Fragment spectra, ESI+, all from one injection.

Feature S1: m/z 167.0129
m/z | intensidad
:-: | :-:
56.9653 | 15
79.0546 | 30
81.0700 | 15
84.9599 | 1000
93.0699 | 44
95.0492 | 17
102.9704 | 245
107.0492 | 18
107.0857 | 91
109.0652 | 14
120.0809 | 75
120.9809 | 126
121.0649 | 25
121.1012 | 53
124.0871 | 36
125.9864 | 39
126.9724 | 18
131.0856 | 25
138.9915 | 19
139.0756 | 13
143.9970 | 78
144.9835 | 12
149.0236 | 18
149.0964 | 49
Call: Reads as inorganic or metal-containing ion. (p = 0.80). Retention time: 314 s.

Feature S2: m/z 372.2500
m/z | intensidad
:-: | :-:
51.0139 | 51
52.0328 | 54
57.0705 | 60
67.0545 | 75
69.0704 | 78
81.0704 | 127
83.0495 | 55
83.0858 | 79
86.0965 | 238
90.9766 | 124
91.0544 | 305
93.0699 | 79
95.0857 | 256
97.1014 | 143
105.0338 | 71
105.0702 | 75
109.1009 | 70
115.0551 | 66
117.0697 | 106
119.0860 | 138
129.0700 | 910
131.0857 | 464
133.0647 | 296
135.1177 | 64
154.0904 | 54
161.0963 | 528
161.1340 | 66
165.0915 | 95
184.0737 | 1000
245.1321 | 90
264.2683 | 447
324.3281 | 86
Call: By mass alone: 135.1177 C10H15+, 131.0857 C10H11+, 129.0700 C10H9+, 119.0860 C9H11+, 117.0697 C9H9+, 115.0551 C9H7+, 109.1009 C8H13+, 105.0702 C8H9+, 97.1014 C7H13+, 95.0857 C7H11+, 93.0699 C7H9+, 91.0544 C7H7+, 86.0965 C5H12N+, 83.0858 C6H11+, 83.0495 C5H7O+, 81.0704 C6H9+, 69.0704 C5H9+, 67.0545 C5H7+, 57.0705 C4H9+. No confident formula. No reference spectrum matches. Retention time: 321 s.

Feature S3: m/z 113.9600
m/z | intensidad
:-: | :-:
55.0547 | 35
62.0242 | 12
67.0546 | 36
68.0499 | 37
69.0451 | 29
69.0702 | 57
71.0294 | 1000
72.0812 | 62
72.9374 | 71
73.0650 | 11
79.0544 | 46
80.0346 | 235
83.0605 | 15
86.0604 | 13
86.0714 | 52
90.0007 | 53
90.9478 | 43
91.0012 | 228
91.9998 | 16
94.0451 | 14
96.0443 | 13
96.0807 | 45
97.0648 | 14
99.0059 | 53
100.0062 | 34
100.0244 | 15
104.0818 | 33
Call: No confident formula. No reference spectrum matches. Retention time: 307 s.

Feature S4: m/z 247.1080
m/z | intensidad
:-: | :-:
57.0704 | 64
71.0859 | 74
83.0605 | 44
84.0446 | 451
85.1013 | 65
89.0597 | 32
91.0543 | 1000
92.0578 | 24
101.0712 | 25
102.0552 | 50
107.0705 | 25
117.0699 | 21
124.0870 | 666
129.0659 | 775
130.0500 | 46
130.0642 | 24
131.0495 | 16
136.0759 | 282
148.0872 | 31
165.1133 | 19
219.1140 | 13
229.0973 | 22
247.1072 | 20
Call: Likely Antineoplaston A10, O=C1CCC(NC(=O)Cc2ccccc2)C(=O)N1 (C13H14N2O3, [M+H]+). (p = 0.78). Retention time: 306 s.
Assigned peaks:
57.0704 = C4H9+
71.0859 = C5H11+
83.0605 = C4H7N2+
84.0446 = C4H6NO+
91.0543 = C7H7+ benzyl/tropylium
102.0552 = C4H8NO2+
129.0659 = C5H9N2O2+
130.0500 = C5H8NO3+
136.0759 = C8H10NO+
247.1072 = precursor
Structure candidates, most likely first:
Antineoplaston A10, O=C1CCC(NC(=O)Cc2ccccc2)C(=O)N1 as [M+H]+ 78%
Phenylacetylglutamine, NC(=O)CCC(NC(=O)Cc1ccccc1)C(=O)O as [M+H-H2O]+ 14%
something else 8%

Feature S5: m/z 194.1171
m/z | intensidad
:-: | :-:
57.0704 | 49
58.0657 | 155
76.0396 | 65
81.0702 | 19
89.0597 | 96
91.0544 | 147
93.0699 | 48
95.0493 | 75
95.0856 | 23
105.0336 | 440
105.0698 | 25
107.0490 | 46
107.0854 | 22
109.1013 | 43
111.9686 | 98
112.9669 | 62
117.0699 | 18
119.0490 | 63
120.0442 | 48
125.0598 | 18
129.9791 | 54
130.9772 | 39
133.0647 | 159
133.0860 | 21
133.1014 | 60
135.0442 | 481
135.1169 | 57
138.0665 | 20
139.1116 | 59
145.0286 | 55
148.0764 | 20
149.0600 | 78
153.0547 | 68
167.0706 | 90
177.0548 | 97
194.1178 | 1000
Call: Ion formula probably C11H16NO2+. (p = 0.57). Retention time: 309 s.
Assigned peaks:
57.0704 = C4H9+
58.0657 = C3H8N+
76.0396 = C2H6NO2+
91.0544 = C7H7+
93.0699 = C7H9+
95.0493 = C6H7O+ (C5H9NO lost)
95.0856 = C7H11+ (C4H5NO2 lost)
105.0336 = C7H5O+ (C4H11NO lost)
105.0698 = C8H9+ (C3H7NO2 lost)
107.0490 = C7H7O+ (C4H9NO lost)
107.0854 = C8H11+ (C3H5NO2 lost)
109.1013 = C8H13+ (C3H3NO2 lost)
119.0490 = C8H7O+ (C3H9NO lost)
120.0442 = C7H6NO+ (C4H10O lost)
133.0647 = C9H9O+ (C2H7NO lost)
133.1014 = C10H13+ (CH3NO2 lost)
135.0442 = C8H7O2+ (C3H9N lost)
135.1169 = C10H15+ (CHNO2 lost)
139.1116 = C9H15O+ (C2HNO lost)
148.0764 = C9H10NO+ (C2H6O lost)
149.0600 = C9H9O2+ (C2H7N lost)
194.1178 = precursor

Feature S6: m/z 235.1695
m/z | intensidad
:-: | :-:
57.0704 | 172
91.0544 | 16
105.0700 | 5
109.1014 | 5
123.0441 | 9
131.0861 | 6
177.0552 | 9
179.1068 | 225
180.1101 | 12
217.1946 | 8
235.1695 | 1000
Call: Tentatively 3,5-Ditert-butyl-4-hydroxybenzaldehyde, CC(C)(C)c1cc(C=O)cc(C(C)(C)C)c1O or a related isomer (C15H22O2, [M+H]+). (p = 0.58). Retention time: 312 s.
Assigned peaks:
57.0704 = C4H9+
91.0544 = C7H7+
123.0441 = C7H7O2+
179.1068 = C11H15O2+ (C4H8 lost)
235.1695 = precursor
Structure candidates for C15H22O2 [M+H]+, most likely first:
3,5-Ditert-butyl-4-hydroxybenzaldehyde, CC(C)(C)c1cc(C=O)cc(C(C)(C)C)c1O 44%
3,5-Di-tert-butylsalicylaldehyde, CC(C)(C)c1cc(C=O)c(O)c(C(C)(C)C)c1 6%
something else 50%

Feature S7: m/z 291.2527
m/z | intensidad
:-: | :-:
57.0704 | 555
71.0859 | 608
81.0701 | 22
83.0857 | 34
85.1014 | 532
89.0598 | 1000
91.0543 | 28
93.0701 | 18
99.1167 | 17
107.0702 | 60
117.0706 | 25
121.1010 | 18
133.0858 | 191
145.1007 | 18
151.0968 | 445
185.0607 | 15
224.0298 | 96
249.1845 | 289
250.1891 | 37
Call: [M+H]+ of C16H34O4; probably 2-[2-(2-decoxyethoxy)ethoxy]ethanol, CCCCCCCCCCOCCOCCOCCO or a near isomer. Class: Organooxygen compounds. (p = 0.71). Retention time: 307 s.
Assigned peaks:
57.0704 = C4H9+
71.0859 = C5H11+
85.1014 = C6H13+
107.0702 = C4H11O3+
151.0968 = C6H15O4+
Structure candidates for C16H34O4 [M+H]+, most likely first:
2-[2-(2-decoxyethoxy)ethoxy]ethanol, CCCCCCCCCCOCCOCCOCCO 71%
2-[2-[2-(8-methylnonoxy)ethoxy]ethoxy]ethanol, CC(C)CCCCCCCOCCOCCOCCO 3%
something else 26%

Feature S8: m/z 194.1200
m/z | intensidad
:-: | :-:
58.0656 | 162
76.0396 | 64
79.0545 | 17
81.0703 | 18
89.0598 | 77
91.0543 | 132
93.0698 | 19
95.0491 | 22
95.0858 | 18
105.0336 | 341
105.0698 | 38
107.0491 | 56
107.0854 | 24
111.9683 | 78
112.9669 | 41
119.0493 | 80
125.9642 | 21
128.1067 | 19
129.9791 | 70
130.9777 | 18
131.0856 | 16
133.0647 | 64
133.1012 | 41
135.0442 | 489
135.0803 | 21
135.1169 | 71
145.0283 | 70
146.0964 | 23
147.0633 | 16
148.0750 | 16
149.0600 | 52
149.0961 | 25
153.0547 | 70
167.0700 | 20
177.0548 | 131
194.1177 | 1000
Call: Ion C11H16NO2+, likely [M+H]+ of C11H15NO2; structure open. (p = 0.81). Retention time: 319 s.
Assigned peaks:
58.0656 = C3H8N+
76.0396 = C2H6NO2+
91.0543 = C7H7+
95.0491 = C6H7O+ (C5H9NO lost)
105.0336 = C7H5O+ (C4H11NO lost)
105.0698 = C8H9+ (C3H7NO2 lost)
107.0491 = C7H7O+ (C4H9NO lost)
107.0854 = C8H11+ (C3H5NO2 lost)
119.0493 = C8H7O+ (C3H9NO lost)
133.0647 = C9H9O+ (C2H7NO lost)
133.1012 = C10H13+ (CH3NO2 lost)
135.0442 = C8H7O2+ (C3H9N lost)
135.0803 = C9H11O+ (C2H5NO lost)
135.1169 = C10H15+ (CHNO2 lost)
146.0964 = C10H12N+ (CH4O2 lost)
149.0600 = C9H9O2+ (C2H7N lost)
149.0961 = C10H13O+ (CH3NO lost)
194.1177 = precursor

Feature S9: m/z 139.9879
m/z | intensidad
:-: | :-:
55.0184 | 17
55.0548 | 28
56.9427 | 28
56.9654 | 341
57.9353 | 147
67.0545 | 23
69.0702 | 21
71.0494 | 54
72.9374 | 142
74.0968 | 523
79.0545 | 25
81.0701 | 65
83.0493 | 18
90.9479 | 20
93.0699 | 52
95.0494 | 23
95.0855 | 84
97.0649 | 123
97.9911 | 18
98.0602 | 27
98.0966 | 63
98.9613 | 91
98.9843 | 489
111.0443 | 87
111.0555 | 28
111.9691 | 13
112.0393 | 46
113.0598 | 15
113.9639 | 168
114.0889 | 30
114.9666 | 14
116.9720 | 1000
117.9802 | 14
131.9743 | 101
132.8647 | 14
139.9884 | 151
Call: Reads as inorganic or metal-containing ion. This scan alone may not settle the call. (p = 0.78). Retention time: 313 s.

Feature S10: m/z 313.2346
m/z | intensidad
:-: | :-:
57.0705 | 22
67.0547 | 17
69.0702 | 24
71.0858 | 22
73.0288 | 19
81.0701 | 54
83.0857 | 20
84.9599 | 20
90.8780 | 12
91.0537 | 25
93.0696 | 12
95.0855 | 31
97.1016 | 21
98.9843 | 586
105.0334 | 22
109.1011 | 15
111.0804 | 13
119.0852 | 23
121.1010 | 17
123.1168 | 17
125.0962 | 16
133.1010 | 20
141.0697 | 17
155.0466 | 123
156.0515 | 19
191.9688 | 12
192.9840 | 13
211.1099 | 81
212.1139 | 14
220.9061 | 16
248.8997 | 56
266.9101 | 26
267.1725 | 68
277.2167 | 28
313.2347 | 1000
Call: The ion is C16H34NaO4+. Another ion of the same compound would help confirm this. Retention time: 310 s.

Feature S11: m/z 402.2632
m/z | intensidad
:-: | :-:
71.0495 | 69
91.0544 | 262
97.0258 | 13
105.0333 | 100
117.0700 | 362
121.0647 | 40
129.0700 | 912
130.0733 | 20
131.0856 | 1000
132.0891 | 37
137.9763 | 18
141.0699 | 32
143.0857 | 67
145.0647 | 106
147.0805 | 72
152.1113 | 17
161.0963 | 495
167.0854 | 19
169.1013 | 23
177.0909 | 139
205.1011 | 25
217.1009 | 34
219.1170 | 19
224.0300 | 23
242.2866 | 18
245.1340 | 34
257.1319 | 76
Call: The ion is C24H36NO4+. This scan alone may not settle the call. (p = 0.90). Retention time: 307 s.
Assigned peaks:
71.0495 = C4H7O+
91.0544 = C7H7+
105.0333 = C7H5O+
117.0700 = C9H9+
129.0700 = C10H9+
131.0856 = C10H11+
143.0857 = C11H11+
145.0647 = C10H9O+
147.0805 = C10H11O+
161.0963 = C11H13O+
177.0909 = C11H13O2+

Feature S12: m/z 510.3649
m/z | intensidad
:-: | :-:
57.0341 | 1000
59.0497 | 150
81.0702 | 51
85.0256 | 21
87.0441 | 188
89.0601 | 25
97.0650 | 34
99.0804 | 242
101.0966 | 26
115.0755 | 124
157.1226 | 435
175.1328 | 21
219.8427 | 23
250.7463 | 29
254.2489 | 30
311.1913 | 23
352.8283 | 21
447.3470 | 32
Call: Ion formula probably C25H52NO9+. (p = 0.57). Retention time: 315 s.
Assigned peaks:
57.0341 = C3H5O+
59.0497 = C3H7O+
81.0702 = C6H9+
87.0441 = C4H7O2+
99.0804 = C6H11O+
115.0755 = C6H11O2+
157.1226 = C9H17O2+

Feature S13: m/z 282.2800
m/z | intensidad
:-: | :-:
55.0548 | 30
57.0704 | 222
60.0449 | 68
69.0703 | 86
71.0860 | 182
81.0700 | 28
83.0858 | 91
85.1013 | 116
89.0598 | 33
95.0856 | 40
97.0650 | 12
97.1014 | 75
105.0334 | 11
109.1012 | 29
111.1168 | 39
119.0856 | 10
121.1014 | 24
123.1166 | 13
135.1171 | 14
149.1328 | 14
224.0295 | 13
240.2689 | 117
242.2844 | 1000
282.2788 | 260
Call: Ion formula probably C18H36NO+. (p = 0.61). Retention time: 310 s.
Assigned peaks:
57.0704 = C4H9+
60.0449 = C2H6NO+
69.0703 = C5H9+
71.0860 = C5H11+
83.0858 = C6H11+
85.1013 = C6H13+
95.0856 = C7H11+
97.1014 = C7H13+
240.2689 = C16H34N+ (C2H2O lost)
282.2788 = precursor
Structure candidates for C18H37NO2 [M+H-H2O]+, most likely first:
N-[(2S,3R)-3-hydroxyhexadecan-2-yl]acetamide, CCCCCCCCCCCCCC(O)C(C)NC(C)=O 8%
N-(16-hydroxyhexadecyl)acetamide, CC(=O)NCCCCCCCCCCCCCCCCO 5%
N-(1-hydroxyhexadecan-2-yl)acetamide, CCCCCCCCCCCCCCC(CO)NC(C)=O 3%
something else 84%

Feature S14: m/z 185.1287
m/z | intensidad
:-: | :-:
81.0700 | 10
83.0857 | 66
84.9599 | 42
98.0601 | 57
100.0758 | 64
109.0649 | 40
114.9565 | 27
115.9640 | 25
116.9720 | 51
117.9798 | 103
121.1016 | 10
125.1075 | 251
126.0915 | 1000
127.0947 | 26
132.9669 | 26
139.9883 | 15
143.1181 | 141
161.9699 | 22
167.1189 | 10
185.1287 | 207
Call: [M+H]+ of C9H16N2O2; best candidate, uncertain: N-[3-(2-oxopyrrolidin-1-yl)propyl]acetamide, CC(=O)NCCCN1CCCC1=O. (p = 0.66). Retention time: 308 s.
Assigned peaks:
83.0857 = C6H11+
98.0601 = C5H8NO+ (C4H9NO lost)
100.0758 = C5H10NO+ (C4H7NO lost)
125.1075 = C7H13N2+ (C2H4O2 lost)
126.0915 = C7H12NO+ (C2H5NO lost)
143.1181 = C7H15N2O+ (C2H2O lost)
185.1287 = precursor
Structure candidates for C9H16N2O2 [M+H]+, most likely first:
N-[3-(2-oxopyrrolidin-1-yl)propyl]acetamide, CC(=O)NCCCN1CCCC1=O 66%
something else 34%

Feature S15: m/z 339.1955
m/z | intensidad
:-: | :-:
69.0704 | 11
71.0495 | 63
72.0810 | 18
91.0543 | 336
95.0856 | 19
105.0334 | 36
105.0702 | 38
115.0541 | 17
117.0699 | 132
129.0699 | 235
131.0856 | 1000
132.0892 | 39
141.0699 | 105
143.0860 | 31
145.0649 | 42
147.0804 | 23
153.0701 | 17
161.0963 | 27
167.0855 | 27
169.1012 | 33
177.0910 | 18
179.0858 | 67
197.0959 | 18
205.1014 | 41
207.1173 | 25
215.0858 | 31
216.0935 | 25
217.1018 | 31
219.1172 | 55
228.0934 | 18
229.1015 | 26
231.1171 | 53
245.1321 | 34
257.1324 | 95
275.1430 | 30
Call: Ion C22H27O3+, likely [M+H]+ of C22H26O3; structure open. (p = 0.76). Retention time: 308 s.
Assigned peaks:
71.0495 = C4H7O+
91.0543 = C7H7+
117.0699 = C9H9+
129.0699 = C10H9+
131.0856 = C10H11+
141.0699 = C11H9+
145.0649 = C10H9O+
179.0858 = C14H11+
205.1014 = C16H13+
219.1172 = C17H15+
257.1324 = C20H17+ (C2H10O3 lost)

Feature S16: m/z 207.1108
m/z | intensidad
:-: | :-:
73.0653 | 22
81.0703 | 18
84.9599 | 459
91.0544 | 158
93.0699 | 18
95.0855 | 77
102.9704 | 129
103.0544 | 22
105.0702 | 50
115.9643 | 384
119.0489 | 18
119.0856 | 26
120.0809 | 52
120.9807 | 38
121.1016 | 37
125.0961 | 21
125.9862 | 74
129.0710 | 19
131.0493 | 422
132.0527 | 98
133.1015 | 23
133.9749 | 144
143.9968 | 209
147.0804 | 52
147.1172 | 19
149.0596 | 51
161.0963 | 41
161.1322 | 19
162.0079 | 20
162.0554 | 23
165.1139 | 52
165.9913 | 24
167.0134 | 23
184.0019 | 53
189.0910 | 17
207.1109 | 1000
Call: Ion formula probably C9H16N2NaO2+. Another ion of the same compound would help confirm this. Some main peaks are unassigned, so the spectrum may be mixed. Retention time: 320 s.

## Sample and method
Sample origin: Homo sapiens
Mass spectrometer: Q Exactive
Sample metadata: material: urine; clinical group: healthy; extract: methanol; method: C18 positive ESI, Q Exactive
Project: Amerindians UrbanizationGradient
Accession: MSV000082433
